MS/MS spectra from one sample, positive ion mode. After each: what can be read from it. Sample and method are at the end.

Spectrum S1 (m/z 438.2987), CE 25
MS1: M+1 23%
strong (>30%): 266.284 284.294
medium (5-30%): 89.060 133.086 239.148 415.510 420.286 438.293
The ion is C21H45NO6P+. A better scan would help confirm this. It comes off at 135 s.

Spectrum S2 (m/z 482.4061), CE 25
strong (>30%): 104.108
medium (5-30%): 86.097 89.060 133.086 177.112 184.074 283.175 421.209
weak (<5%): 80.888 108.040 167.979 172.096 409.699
Best ion formula, uncertain: C25H56NO7+. (p = 0.75) The spectrum may be mixed. It comes off at 136 s.

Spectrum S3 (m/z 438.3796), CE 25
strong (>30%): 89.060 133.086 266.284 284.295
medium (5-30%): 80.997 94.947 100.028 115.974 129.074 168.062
Best ion formula, uncertain: C23H52NO6+. A better scan would help confirm this. The spectrum may be mixed. It comes off at 136 s.

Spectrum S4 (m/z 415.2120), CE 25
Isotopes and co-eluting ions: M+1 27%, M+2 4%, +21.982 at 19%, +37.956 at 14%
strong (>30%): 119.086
The ion is C24H31O6+. A better scan would help confirm this. (p = 0.97). It comes off at 137 s.
Peak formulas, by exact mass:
- m/z 119.086 C9H11+
Chance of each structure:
- Schizandrin, COc1cc2c(c(OC)c1OC)-c1c(cc(OC)c(OC)c1OC)CC(C)(O)C(C)C2 as [M+H-H2O]+ (0.25)
- CCc1ccc(C2OC3COC(c4ccc(CC)cc4)OC3C(C(O)CO)O2)cc1 as [M+H]+ (0.04)
- Dimethyldibenzylidene sorbitol, Cc1ccc(C2OC3COC(c4ccc(C)c(C)c4)OC3C(C(O)CO)O2)cc1C as [M+H]+ (0.03)
- not listed (0.68)

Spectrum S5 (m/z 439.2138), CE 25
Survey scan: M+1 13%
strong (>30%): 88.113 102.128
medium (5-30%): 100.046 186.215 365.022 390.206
Fragments with one fitting formula: 102.128 C6H16N+, 88.113 C5H14N+. It comes off at 138 s.

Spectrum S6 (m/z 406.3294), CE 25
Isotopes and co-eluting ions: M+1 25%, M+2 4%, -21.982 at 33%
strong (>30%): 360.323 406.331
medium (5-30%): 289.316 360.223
Best ion formula, uncertain: C23H45NNaO3+. A better scan would help confirm this. It comes off at 138 s.

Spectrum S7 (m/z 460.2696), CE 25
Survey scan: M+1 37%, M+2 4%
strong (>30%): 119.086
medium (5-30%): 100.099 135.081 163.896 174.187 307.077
Best ion formula, uncertain: C26H38NO6+. A better scan would help confirm this. (p = 0.85). It comes off at 139 s.
Peak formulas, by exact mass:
- m/z 119.086 C9H11+
- m/z 135.081 C9H11O+

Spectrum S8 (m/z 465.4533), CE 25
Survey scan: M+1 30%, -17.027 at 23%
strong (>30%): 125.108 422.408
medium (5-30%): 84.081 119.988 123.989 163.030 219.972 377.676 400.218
Fragments with one fitting formula: 125.108 C7H13N2+, 84.081 C5H10N+. It comes off at 140 s.

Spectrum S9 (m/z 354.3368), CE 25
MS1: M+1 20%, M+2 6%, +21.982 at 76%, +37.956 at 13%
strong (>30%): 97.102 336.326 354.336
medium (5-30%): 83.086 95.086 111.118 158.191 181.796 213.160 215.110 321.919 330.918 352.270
The ion is C22H44NO2+. A better scan would help confirm this. It comes off at 140 s.

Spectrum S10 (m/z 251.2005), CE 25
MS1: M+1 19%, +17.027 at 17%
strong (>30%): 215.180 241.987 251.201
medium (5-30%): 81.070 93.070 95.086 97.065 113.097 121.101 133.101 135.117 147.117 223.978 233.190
The ion is C16H27O2+. (p = 0.91). It comes off at 141 s.
Peak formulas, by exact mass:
- m/z 81.070 C6H9+ (loss of C10H18O2)
- m/z 93.070 C7H9+ (loss of C9H18O2)
- m/z 95.086 C7H11+ (loss of C9H16O2)
- m/z 97.065 C6H9O+ (loss of C10H18O)
- m/z 113.097 C7H13O+ (loss of C9H14O)
- m/z 121.101 C9H13+ (loss of C7H14O2)
- m/z 133.101 C10H13+ (loss of C6H14O2)
- m/z 135.117 C10H15+ (loss of C6H12O2)
- m/z 147.117 C11H15+ (loss of C5H12O2)
- m/z 215.180 C16H23+ (loss of 2 H2O)
- m/z 233.190 C16H25O+ (loss of H2O)
- m/z 251.201 precursor

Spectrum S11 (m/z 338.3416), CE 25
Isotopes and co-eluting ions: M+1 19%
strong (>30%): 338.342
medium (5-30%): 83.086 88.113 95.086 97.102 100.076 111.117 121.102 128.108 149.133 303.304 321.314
Probably FA 22:1 amide, C22H43NO, as [M+H]+. (p = 0.81). It comes off at 142 s.
Peak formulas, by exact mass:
- m/z 83.086 C6H11+
- m/z 88.113 C5H14N+
- m/z 95.086 C7H11+
- m/z 97.102 C7H13+
- m/z 100.076 C5H10NO+
- m/z 111.117 C8H15+
- m/z 121.102 C9H13+
- m/z 128.108 C7H14NO+
- m/z 149.133 C11H17+ (loss of C11H27NO)
- m/z 338.342 precursor

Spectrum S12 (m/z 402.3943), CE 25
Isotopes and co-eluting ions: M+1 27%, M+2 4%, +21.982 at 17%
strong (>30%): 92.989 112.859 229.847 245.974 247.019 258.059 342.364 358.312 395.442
The ion is C24H52NO3+. A better scan would help confirm this. Some main peaks are unassigned, so the spectrum may be mixed. It comes off at 143 s.

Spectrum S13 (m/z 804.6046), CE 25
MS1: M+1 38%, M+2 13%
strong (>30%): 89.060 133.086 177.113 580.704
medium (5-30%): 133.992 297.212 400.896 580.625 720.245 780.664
Best ion formula, uncertain: C40H86NO14+. (p = 0.59). It comes off at 143 s.
Peak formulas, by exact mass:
- m/z 89.060 C4H9O2+
- m/z 133.086 C6H13O3+
- m/z 177.113 C8H17O4+
Chance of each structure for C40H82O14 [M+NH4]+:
- CCCCCCCCCCCCCCOCCOCCOCCOCCOCCOCCOCCOCCOCCOCCOCCOCCOCCO (0.22)
- not listed (0.78)

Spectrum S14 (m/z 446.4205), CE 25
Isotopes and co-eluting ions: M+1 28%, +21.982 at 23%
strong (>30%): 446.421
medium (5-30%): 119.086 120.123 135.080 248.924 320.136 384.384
Likely formula C26H55NO4 ([M+H]+, ion C26H56NO4+). (p = 0.77). It comes off at 144 s.
Peak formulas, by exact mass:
- m/z 119.086 C9H11+
- m/z 135.080 C9H11O+
- m/z 384.384 C24H50NO2+ (loss of C2H6O2)
- m/z 446.421 precursor
Chance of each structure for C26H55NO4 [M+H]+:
- CCCCCCCCCCCCCCCCCCN(CCOCCO)CCOCCO (0.47)
- not listed (0.53)

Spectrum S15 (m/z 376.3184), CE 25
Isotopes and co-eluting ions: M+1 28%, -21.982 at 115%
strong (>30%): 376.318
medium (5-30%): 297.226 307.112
The ion is C22H43NNaO2+. This ion alone may not settle the call. It comes off at 144 s.

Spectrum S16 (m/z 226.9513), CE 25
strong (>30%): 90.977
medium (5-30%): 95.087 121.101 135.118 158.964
Probably not a sample metabolite as such: salt cluster ion, C3H3O6Na4+. A better scan would help confirm this. (p = 0.95). It comes off at 145 s.

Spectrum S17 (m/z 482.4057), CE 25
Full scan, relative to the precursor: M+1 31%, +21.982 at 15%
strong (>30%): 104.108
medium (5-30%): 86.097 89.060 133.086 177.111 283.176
Best ion formula, uncertain: C25H56NO7+. (p = 0.76). It comes off at 145 s.
Peak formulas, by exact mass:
- m/z 283.176 C12H27O7+ (loss of C13H29N)

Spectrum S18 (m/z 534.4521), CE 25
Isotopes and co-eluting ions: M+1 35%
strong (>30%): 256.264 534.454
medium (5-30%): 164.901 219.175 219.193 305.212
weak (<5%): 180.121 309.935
Best ion formula, uncertain: C33H60NO4+. (p = 0.52). It comes off at 145 s.
Peak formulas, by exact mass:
- m/z 219.175 C15H23O+
- m/z 256.264 C16H34NO+
- m/z 305.212 C19H29O3+
- m/z 534.454 precursor
Chance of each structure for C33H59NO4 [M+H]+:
- CCCCCCCCCCCCN(CCO)CCOC(=O)CCc1cc(C(C)(C)C)c(O)c(C(C)(C)C)c1 (in silico) (0.13)
- not listed (0.87)

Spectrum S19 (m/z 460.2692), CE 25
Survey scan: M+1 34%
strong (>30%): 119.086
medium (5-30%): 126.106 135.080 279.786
Best ion formula, uncertain: C26H38NO6+. A better scan would help confirm this. (p = 0.78). It comes off at 146 s.
Peak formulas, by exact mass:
- m/z 119.086 C9H11+
- m/z 135.080 C9H11O+

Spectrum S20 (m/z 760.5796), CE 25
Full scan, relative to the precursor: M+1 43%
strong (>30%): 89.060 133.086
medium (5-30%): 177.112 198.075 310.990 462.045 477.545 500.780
Likely formula C38H78O13 ([M+NH4]+, ion C38H82NO13+). (p = 0.83). It comes off at 146 s.
Peak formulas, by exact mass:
- m/z 89.060 C4H9O2+
- m/z 133.086 C6H13O3+
- m/z 177.112 C8H17O4+
Chance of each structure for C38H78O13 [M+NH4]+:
- CCCCCCCCCCCCCCOCCOCCOCCOCCOCCOCCOCCOCCOCCOCCOCCOCCO (0.44)
- CCCCCCCCCCCCOCCOCCOCCOCCOCCOCCOCCOCCOCCOCCOCCOCCOCC (0.07)
- not listed (0.49)

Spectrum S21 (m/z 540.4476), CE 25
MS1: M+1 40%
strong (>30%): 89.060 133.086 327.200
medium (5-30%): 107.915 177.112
Tentatively CCCCCCCCCCCCCCOCCOCCOCCOCCOCCOCCOCCO or a related isomer (C28H58O8, [M+NH4]+). (p = 0.60). It comes off at 148 s.
Chance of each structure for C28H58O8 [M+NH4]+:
- CCCCCCCCCCCCCCOCCOCCOCCOCCOCCOCCOCCO (0.60)
- not listed (0.40)

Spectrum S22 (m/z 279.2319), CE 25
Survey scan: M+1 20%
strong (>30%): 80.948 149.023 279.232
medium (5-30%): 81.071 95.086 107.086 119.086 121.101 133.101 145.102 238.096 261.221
The ion is C18H31O2+. It comes off at 150 s.

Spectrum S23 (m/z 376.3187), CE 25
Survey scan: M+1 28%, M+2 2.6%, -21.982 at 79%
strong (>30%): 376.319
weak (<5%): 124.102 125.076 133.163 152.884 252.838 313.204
The ion is C22H43NNaO2+. This ion alone may not settle the call. It comes off at 152 s.

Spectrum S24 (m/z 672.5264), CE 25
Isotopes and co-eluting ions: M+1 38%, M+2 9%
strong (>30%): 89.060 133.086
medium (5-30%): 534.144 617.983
Likely formula C34H70O11 ([M+NH4]+, ion C34H74NO11+). (p = 0.76). It comes off at 153 s.
Peak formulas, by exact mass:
- m/z 89.060 C4H9O2+
- m/z 133.086 C6H13O3+
Chance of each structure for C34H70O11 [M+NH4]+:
- CCCCCCCCCCCCCCOCCOCCOCCOCCOCCOCCOCCOCCOCCOCCO (0.35)
- CCCCCCCOCCOCCOCCOCCOCCOCCOCCOCCOCCOCCOCCCCCCC (0.04)
- CCCCCCCCOCCOCCOCCOCCOCCOCCOCCOCCOCCOCCOCCCCCC (0.04)
- not listed (0.57)

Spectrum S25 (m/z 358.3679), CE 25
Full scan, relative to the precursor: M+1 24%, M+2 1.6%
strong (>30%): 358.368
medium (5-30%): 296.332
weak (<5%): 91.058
The ion is C22H48NO2+. A better scan would help confirm this. (p = 0.97). It comes off at 153 s.
Peak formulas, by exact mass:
- m/z 296.332 C20H42N+ (loss of C2H6O2)
- m/z 358.368 precursor

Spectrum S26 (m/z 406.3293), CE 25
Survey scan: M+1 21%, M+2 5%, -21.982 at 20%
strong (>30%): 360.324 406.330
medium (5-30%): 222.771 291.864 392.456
Best ion formula, uncertain: C23H45NNaO3+. It comes off at 154 s.

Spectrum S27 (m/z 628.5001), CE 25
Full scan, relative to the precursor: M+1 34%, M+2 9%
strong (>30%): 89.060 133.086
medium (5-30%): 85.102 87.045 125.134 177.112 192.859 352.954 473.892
Tentatively CCCCCCCCCCCCCCOCCOCCOCCOCCOCCOCCOCCOCCOCCO or a related isomer (C32H66O10, [M+NH4]+). (p = 0.67). It comes off at 154 s.
Peak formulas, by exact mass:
- m/z 85.102 C6H13+
- m/z 87.045 C4H7O2+
- m/z 89.060 C4H9O2+
- m/z 125.134 C9H17+
- m/z 133.086 C6H13O3+
- m/z 177.112 C8H17O4+
Chance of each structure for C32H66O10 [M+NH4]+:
- CCCCCCCCCCCCCCOCCOCCOCCOCCOCCOCCOCCOCCOCCO (0.67)
- not listed (0.33)

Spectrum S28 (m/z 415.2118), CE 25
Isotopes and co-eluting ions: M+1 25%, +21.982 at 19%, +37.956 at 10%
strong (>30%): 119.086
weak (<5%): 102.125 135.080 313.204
Best ion formula, uncertain: C24H31O6+. (p = 0.68). It comes off at 156 s.
Peak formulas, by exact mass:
- m/z 119.086 C9H11+
Chance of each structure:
- Dimethyldibenzylidene sorbitol, Cc1ccc(C2OC3COC(c4ccc(C)c(C)c4)OC3C(C(O)CO)O2)cc1C as [M+H]+ (0.25)
- Schizandrin, COc1cc2c(c(OC)c1OC)-c1c(cc(OC)c(OC)c1OC)CC(C)(O)C(C)C2 as [M+H-H2O]+ (0.06)
- CCc1ccc(C2OC3COC(c4ccc(CC)cc4)OC3C(C(O)CO)O2)cc1 as [M+H]+ (0.03)
- not listed (0.66)

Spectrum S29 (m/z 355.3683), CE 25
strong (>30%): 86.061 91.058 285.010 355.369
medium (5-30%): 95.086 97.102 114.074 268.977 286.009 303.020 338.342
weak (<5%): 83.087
The ion is C22H47N2O+. A better scan would help confirm this. Some main peaks are unassigned, so the spectrum may be mixed. The spectrum may be mixed. It comes off at 157 s.

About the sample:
MS platform: Thermo Q Exactive Orbitrap
Run type: pooled QC
Method: positive ion mode
Run details: chromatography: Reversed phase; ACQUITY UPLC CSH C18 (150 x 2.1mm,1.7um); sample source: Renal cancer cells (RCC4) Factor Value[Ion; material: Renal cancer cells (RCC4)
Data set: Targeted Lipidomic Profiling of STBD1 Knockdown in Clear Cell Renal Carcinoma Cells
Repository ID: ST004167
